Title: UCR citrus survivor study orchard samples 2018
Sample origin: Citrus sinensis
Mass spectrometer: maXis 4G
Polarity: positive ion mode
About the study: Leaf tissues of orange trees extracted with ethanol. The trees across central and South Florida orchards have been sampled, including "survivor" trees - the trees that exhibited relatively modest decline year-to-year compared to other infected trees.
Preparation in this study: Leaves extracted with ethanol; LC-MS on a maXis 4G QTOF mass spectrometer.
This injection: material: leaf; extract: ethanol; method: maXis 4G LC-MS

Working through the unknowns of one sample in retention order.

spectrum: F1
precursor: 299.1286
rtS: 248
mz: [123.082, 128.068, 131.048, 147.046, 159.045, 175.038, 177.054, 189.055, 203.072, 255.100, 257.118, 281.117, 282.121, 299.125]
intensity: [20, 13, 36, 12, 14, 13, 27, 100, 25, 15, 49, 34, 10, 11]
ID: Tentative composition C18H19O4+. This scan alone may not settle the call.
Assigned peaks: 299.125: C18H19O4+ (precursor); 281.117: C18H17O3+ (loss of H2O); 257.118: C16H17O3+ (loss of C2H2O); 189.055: C11H9O3+; 177.054: C10H9O3+; 131.048: C9H7O+

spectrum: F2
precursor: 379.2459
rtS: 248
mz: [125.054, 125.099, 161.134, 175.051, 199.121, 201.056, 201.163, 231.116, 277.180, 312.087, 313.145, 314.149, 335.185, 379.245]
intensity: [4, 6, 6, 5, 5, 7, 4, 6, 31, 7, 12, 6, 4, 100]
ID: Tentative composition C20H36NaO5+. This scan alone may not settle the call.

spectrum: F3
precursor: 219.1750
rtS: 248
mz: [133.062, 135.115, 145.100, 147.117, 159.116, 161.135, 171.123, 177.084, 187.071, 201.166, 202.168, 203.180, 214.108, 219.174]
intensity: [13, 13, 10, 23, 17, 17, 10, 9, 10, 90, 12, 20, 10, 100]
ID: The ion is C15H23O+.

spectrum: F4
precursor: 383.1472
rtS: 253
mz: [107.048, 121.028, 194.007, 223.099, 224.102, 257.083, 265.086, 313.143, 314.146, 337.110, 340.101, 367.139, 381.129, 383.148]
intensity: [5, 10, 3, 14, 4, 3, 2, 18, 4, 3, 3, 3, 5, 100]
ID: Tentative composition C20H24NaO6+. This scan alone may not settle the call.

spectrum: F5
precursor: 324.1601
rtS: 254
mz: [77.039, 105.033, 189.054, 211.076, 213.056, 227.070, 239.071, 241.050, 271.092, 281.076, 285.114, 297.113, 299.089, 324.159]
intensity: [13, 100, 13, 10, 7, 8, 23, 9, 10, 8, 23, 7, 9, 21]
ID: Tentative composition C20H22NO3+. This ion alone may not settle the call.
Assigned peaks: 324.159: C20H22NO3+ (precursor); 239.071: C15H11O3+ (loss of C5H11N); 227.070: C14H11O3+ (loss of C6H11N); 211.076: C14H11O2+; 189.054: C11H9O3+; 105.033: C7H5O+; 77.039: C6H5+

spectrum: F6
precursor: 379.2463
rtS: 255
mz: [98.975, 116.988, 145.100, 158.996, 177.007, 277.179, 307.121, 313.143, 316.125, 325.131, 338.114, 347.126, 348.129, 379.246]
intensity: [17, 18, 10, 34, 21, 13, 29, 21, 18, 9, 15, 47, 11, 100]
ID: Tentative composition C20H36NaO5+. This scan alone may not settle the call. Much of the strong signal is not assigned to this ion.

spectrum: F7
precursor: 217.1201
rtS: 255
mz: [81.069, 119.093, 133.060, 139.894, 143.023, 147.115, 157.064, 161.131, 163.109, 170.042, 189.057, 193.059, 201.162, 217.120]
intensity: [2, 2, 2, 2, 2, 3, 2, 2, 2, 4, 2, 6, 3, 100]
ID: The ion is C12H18NaO2+. This ion alone may not settle the call.

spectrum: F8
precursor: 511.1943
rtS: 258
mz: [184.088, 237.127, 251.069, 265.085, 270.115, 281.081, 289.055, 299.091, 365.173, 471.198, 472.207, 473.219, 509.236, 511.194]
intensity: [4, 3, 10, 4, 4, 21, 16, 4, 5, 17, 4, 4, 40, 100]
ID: Tentative composition C26H32NaO9+.
Assigned peaks: 511.194: C26H32NaO9+ (precursor); 365.173: C21H26NaO4+; 299.091: C17H15O5+; 289.055: C11H13O9+; 281.081: C17H13O4+; 265.085: C17H13O3+; 251.069: C14H12NaO3+; 237.127: C17H17O+

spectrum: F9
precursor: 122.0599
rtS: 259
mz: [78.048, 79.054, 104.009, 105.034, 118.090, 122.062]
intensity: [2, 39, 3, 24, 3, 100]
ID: Mass differences fit NH3 to 105.034, HNCO to 79.054. Formula candidates: C7H8NO+ 0.83. Under C7H8NO+: assigned ions: 105.034 C7H5O+, 79.054 C6H7+. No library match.

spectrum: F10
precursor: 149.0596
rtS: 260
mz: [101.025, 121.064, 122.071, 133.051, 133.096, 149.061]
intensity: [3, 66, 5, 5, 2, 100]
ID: Mass differences fit CO to 121.064. Formula candidates: C9H9O2+ 0.75. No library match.

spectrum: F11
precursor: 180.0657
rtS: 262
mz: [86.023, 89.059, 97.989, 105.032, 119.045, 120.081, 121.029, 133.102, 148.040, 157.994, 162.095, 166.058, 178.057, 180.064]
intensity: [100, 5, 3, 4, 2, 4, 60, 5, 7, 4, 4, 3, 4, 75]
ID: Formula candidates: C9H10NO3+ 0.90. The first would be C9H9NO3 as [M+H]+. Under C9H10NO3+: assigned ions: 121.029 C7H5O2+, 86.023 C3H4NO2+. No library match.

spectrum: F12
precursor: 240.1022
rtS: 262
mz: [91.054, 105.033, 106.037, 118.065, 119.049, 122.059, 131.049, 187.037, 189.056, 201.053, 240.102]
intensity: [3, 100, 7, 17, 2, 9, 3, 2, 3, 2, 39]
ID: Tentative composition C15H14NO2+. This scan alone may not settle the call.
Assigned peaks: 240.102: C15H14NO2+ (precursor); 122.059: C7H8NO+; 118.065: C8H8N+; 105.033: C7H5O+

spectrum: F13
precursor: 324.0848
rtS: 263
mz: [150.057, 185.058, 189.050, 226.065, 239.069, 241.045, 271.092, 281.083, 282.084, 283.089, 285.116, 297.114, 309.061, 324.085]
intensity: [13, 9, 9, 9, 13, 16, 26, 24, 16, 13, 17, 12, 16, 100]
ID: Tentative composition C16H15NNaO5+. This scan alone may not settle the call.

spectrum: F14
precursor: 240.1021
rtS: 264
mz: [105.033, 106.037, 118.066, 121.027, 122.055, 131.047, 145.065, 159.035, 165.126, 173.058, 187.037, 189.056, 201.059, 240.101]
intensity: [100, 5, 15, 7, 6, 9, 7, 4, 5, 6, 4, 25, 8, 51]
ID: Tentative composition C15H14NO2+. This scan alone may not settle the call.
Assigned peaks: 240.101: C15H14NO2+ (precursor); 145.065: C10H9O+ (loss of C5H5NO); 118.066: C8H8N+; 105.033: C7H5O+

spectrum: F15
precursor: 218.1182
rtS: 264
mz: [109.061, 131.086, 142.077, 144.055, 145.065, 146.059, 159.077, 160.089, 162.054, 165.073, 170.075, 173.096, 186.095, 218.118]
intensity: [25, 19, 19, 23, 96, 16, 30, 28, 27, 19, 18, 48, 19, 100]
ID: C13H16NO2+; most likely C13H15NO2 as [M+H]+. No structure assigned.
